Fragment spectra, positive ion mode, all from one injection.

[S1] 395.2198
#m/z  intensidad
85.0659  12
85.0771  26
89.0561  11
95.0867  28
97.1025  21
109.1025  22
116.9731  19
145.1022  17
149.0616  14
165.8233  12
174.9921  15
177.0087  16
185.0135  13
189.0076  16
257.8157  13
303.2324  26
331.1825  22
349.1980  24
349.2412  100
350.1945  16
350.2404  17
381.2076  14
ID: Fragments with one fitting formula: 145.1022 C11H13+, 85.0771 C4H9N2+. No confident formula. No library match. Retention time: 6.0 min.

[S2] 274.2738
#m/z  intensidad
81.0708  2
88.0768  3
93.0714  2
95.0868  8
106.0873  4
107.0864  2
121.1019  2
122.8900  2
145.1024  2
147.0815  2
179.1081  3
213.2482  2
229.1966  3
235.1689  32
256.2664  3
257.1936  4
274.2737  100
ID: Ion formula C16H36NO2+; adduct and structure open. Retention time: 5.3 min.

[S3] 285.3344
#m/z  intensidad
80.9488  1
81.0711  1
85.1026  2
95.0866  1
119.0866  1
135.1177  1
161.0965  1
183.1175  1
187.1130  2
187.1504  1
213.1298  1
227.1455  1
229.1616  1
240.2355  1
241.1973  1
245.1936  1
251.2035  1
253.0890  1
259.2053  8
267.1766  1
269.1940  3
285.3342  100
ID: Best ion formula, uncertain: C19H42N+. What was isolated is the M+1 isotope of that ion. Retention time: 5.1 min.

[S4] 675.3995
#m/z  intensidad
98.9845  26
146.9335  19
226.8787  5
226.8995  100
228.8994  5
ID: Ranked ion formulas (unconfirmed): C33H65KO9P+, score 0.10. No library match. Retention time: 6.5 min.

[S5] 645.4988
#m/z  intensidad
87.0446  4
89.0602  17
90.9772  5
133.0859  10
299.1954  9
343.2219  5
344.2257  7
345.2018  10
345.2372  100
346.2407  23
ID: Best ion formula, uncertain: C32H70NO11+. What was isolated is the M+1 isotope of that ion. Retention time: 5.5 min.

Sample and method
Listed for the study as a whole: Homo sapiens, environmental samples
MS platform: Orbitrap (Q-Exactive)
Study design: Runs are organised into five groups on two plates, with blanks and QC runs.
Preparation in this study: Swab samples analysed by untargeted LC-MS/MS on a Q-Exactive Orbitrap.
Material: swab
